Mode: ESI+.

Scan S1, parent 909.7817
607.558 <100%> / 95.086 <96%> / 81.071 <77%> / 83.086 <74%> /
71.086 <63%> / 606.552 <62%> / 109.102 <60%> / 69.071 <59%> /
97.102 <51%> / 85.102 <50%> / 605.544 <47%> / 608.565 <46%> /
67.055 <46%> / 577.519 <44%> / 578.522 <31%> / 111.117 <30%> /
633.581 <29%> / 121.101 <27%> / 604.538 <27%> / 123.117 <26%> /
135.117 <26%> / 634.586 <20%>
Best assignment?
Ion formula probably C57H106NaO6+. Confidence 0.67. Retention time: 12.0 min. Energy setting: 30.
Annotated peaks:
  m/z 67.055 C5H7+
  m/z 69.071 C5H9+
  m/z 71.086 C5H11+
  m/z 81.071 C6H9+
  m/z 83.086 C6H11+
  m/z 85.102 C6H13+
  m/z 95.086 C7H11+
  m/z 97.102 C7H13+
  m/z 109.102 C8H13+
  m/z 111.117 C8H15+
  m/z 121.101 C9H13+
  m/z 123.117 C9H15+
  m/z 135.117 C10H15+

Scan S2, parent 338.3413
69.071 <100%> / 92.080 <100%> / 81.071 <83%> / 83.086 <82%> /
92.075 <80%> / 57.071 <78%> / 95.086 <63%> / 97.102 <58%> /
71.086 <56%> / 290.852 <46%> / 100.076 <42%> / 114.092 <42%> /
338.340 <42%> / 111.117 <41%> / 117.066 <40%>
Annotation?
C22H44NO+; most likely C22H43NO as [M+H]+. No structure assigned. Likely class: Fatty Acyls. Confidence 0.91. Retention time: 12.0 min. Energy setting: 30.
Annotated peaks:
  m/z 57.071 C4H9+
  m/z 69.071 C5H9+
  m/z 71.086 C5H11+
  m/z 81.071 C6H9+
  m/z 83.086 C6H11+
  m/z 95.086 C7H11+
  m/z 97.102 C7H13+
  m/z 100.076 C5H10NO+
  m/z 111.117 C8H15+
  m/z 114.092 C6H12NO+
  m/z 338.340 precursor

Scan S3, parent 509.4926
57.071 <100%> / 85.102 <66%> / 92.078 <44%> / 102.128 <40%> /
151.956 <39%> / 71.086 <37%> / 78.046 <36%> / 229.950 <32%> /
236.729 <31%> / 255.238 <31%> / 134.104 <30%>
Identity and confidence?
A weak lead: MG 30:0, C33H66O4, [M+H-H2O]+. Some main peaks are unassigned, so the spectrum may be mixed. Retention time: 12.0 min. Energy setting: 30.

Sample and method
Organism: Homo sapiens
Mass spectrometer: Thermo Q Exactive Orbitrap
Sample: strain: THP1; genotype: IFITM3 overexpression; material: cultured cells; group: THP1 Oe-IFITM3; chromatography: Reversed phase; ACQUITY UPLC HSS T3 (150 x 2.1mm,1.8um)
Dataset: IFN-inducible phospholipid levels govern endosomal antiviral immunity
